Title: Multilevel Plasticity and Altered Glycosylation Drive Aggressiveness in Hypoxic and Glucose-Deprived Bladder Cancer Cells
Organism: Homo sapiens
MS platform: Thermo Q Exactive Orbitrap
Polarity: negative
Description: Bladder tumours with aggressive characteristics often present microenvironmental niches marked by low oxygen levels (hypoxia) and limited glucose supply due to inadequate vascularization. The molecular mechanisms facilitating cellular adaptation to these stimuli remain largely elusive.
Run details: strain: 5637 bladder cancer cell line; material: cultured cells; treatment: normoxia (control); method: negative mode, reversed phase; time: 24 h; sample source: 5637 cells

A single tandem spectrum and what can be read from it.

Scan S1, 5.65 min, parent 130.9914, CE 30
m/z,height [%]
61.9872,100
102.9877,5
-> Likely inorganic or metal-containing ion. A better scan would help confirm this. Confidence 0.74.
